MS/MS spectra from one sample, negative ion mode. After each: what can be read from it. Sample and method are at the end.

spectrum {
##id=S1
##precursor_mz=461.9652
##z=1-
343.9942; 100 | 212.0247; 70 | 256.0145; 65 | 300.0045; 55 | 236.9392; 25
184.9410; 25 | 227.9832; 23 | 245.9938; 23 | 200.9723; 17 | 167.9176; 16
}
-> Candidate ion formulas, none certain: C14H9ClN3O11S-, score 0.09. tR 549 s. Collision energy 35.

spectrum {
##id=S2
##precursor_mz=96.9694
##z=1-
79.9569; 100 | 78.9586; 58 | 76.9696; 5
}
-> Likely inorganic or metal-containing ion. Estimated probability 0.65. The spectrum may be mixed. tR 562 s. Collision energy 35.

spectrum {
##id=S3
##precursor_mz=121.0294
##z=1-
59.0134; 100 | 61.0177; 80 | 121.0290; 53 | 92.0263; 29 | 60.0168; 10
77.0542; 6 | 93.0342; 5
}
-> Likely formula C7H6O2 ([M-H]-, ion C7H5O2-). tR 171 s. Collision energy 35.

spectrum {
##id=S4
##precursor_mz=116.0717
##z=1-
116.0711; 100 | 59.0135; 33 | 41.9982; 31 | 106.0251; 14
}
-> Likely formula C5H11NO2 ([M-H]-, ion C5H10NO2-). Estimated probability 0.89. tR 652 s. Collision energy 35.

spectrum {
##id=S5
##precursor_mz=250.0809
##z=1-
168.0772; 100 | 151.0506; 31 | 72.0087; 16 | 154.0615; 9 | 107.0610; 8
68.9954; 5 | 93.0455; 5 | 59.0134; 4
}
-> Small ions: 168.0772 C7H10N3O2-, 154.0615 C6H8N3O2-, 107.0610 C6H7N2-, 72.0087 C2H2NO2-. tR 531 s. Collision energy 35.

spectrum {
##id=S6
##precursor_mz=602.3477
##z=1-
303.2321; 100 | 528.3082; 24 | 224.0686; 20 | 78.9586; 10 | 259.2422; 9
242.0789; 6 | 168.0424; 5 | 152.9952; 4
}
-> Assigned ions: 528.3082 C27H47NO7P-, 303.2321 C20H31O2-, 224.0686 C7H15NO5P-, 78.9586 O3P-. Likely the lipid LPC 20:4 (C28H50NO7P, [M+CH3COO]-). Estimated probability 0.82. tR 300 s. Collision energy 35.

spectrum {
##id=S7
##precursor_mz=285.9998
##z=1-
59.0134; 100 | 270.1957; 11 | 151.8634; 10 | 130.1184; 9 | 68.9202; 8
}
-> Candidate ion formulas, none certain: C11H6F2NO4S-, score 0.10. Small ions: 59.0134 C2H3O2-. tR 900 s. Collision energy 35.

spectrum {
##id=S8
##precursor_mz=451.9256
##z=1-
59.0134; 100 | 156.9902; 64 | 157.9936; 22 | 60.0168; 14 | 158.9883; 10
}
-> Candidate ion formulas, none certain: C14H8Cl2NO10S-, score 0.70. Small ions: 59.0134 C2H3O2-. tR 412 s. Collision energy 35.

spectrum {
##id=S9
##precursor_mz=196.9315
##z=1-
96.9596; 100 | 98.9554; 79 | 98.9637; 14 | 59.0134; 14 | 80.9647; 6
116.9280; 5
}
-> Likely inorganic or metal-containing ion. Estimated probability 0.80. The spectrum may be mixed. tR 559 s. Collision energy 35.

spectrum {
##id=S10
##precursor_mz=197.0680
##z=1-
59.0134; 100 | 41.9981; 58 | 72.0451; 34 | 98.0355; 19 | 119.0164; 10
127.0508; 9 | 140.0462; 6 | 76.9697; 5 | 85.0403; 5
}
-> Peaks explained: 140.0462 C5H6N3O2-, 127.0508 C5H7N2O2-, 98.0355 C3H4N3O-, 72.0451 C3H6NO-, 59.0134 C2H3O2-, 41.9981 CNO-. [M-H]- of C7H10N4O3; best candidate, uncertain: 5-Acetylamino-6-amino-3-methyluracil, CC(=O)Nc1c(N)[nH]c(=O)n(C)c1=O. Estimated probability 0.66. tR 311 s. Collision energy 35.
Structure candidates for C7H10N4O3 [M-H]-, most likely first: 5-Acetylamino-6-amino-3-methyluracil, CC(=O)Nc1c(N)[nH]c(=O)n(C)c1=O (66%) | none of these (34%)

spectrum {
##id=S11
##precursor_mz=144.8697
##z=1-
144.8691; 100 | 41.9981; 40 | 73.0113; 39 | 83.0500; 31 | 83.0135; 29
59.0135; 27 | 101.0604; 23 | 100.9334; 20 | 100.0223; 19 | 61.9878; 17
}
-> No confident match or formula. tR 374 s. Collision energy 35.

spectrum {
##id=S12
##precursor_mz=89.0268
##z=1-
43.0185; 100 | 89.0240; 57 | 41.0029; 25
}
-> No confident match or formula. tR 641 s. Collision energy 35.

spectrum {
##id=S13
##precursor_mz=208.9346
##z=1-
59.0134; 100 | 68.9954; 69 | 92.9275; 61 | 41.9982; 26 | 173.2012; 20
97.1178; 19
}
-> No annotation. The spectrum may be mixed. tR 349 s. Collision energy 35.

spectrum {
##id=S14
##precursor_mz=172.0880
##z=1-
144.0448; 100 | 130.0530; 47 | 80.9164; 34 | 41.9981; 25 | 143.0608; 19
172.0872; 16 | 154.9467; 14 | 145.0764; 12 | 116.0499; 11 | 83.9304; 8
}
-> Best ion formula, uncertain: C10H10N3-. Some main peaks are unassigned, so the spectrum may be mixed. tR 136 s. Collision energy 35.

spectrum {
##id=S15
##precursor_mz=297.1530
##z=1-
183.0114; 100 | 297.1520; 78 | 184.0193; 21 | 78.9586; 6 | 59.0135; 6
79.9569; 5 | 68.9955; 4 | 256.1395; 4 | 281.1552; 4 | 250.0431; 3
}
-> Likely formula C16H26O3S ([M-H]-, ion C16H25O3S-). Class: Benzene and substituted derivatives. A better scan would help confirm this. Estimated probability 0.91. tR 810 s. Collision energy 35.

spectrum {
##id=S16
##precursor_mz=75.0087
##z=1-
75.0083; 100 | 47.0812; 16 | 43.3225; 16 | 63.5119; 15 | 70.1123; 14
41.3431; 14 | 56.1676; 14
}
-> Ion formula C2H3O3-; adduct and structure open. May be an in-source fragment. tR 501 s. Collision energy 35.

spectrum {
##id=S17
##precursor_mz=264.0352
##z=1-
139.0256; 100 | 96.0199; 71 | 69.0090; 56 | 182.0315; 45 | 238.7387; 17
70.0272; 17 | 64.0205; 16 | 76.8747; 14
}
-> Small ions: 96.0199 C3H2N3O-, 69.0090 C2HN2O-. tR 442 s. Collision energy 35.

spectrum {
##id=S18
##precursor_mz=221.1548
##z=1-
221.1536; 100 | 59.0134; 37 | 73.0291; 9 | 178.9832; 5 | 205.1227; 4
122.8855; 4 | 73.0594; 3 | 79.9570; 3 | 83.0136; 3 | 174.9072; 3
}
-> Likely formula C14H22O2 ([M-H]-, ion C14H21O2-). A better scan would help confirm this. Estimated probability 0.80. tR 105 s. Collision energy 35.
Structure candidates for C14H22O2 [M-H]-, most likely first: Rishitin, C=C(C)C1CCC2=C(C1)C(C)C(O)C(O)C2 (11%) | none of these (89%)

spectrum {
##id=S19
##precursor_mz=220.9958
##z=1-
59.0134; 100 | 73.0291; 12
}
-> Small ions: 73.0291 C3H5O2-, 59.0134 C2H3O2-. tR 612 s. Collision energy 35.

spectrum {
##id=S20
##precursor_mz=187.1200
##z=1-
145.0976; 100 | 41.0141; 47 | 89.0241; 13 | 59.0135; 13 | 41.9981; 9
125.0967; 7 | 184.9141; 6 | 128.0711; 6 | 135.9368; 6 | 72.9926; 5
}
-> Candidate ion formulas, none certain: C7H15N4O2-, score 0.85. The first would be C7H16N4O2 as [M-H]-. Assuming C7H15N4O2-: main product ions: 145.0976 C6H13N2O2-, 59.0135 C2H3O2-, 41.9981 CNO-. tR 552 s. Collision energy 35.

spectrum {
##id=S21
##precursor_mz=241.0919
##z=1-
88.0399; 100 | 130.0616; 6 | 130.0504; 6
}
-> Small ions: 130.0504 C5H8NO3-, 88.0399 C3H6NO2-. tR 480 s. Collision energy 35.

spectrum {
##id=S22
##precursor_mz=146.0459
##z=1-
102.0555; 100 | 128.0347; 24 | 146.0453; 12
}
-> [M-H]- of C5H9NO4, probably glutamic acid, NC(CCC(=O)O)C(=O)O. Class: Carboxylic acids and derivatives. Estimated probability 0.79. tR 536 s. Collision energy 35.
Structure candidates for C5H9NO4 [M-H]-, most likely first: glutamic acid, NC(CCC(=O)O)C(=O)O (79%) | none of these (21%)

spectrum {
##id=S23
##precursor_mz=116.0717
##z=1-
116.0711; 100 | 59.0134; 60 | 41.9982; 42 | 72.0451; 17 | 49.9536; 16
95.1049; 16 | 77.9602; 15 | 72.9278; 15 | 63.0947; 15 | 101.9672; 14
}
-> Likely formula C5H11NO2 ([M-H]-, ion C5H10NO2-). Estimated probability 0.88. tR 585 s. Collision energy 35.

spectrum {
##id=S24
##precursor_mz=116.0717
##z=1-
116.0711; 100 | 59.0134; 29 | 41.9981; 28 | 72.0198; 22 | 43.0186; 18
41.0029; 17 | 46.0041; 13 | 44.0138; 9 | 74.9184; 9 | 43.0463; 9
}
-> Likely formula C5H11NO2 ([M-H]-, ion C5H10NO2-). A better scan would help confirm this. Estimated probability 0.80. tR 473 s. Collision energy 35.

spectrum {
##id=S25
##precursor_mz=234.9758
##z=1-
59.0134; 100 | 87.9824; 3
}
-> Candidate ion formulas, none certain: C6H4ClN2O6-, score 0.18. Small ions: 59.0134 C2H3O2-. tR 645 s. Collision energy 35.

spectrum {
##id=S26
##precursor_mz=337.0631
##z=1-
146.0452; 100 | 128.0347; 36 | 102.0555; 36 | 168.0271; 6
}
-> Candidate ion formulas, none certain: C18H10FN2O4-, score 0.23; C9H13N4O10-, score 0.13. Small ions: 146.0452 C5H8NO4-, 128.0347 C5H6NO3-, 102.0555 C4H8NO2-. tR 537 s. Collision energy 35.

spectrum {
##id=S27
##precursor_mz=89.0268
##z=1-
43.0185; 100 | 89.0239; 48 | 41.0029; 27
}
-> No annotation. tR 607 s. Collision energy 35.

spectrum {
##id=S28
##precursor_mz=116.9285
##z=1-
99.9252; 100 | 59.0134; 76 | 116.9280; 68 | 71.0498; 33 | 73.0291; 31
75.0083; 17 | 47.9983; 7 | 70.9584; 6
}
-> Unassigned. The spectrum may be mixed. tR 682 s. Collision energy 35.

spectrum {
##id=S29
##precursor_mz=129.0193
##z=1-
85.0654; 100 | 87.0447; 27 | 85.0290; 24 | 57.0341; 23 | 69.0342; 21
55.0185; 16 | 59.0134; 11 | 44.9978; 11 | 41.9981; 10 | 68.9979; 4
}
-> Ion formula C5H5O4-; adduct and structure open. A better scan would help confirm this. Some main peaks are unassigned, so the spectrum may be mixed. tR 202 s. Collision energy 35.

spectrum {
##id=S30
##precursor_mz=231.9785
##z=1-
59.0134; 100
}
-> Unknown. tR 606 s. Collision energy 35.

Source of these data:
Organism or sample type: Homo sapiens
Acquired on: Thermo Orbitrap Fusion Lumos Tribrid
Study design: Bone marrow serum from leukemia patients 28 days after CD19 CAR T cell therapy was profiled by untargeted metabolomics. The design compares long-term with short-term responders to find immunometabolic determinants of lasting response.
This injection: treatment: CD19 CAR T cell therapy; method: HILIC negative; clinical group: leukemia, long-term responder to CD19 CAR T therapy; material: bone marrow serum; time: day 28 after CAR T infusion
Title: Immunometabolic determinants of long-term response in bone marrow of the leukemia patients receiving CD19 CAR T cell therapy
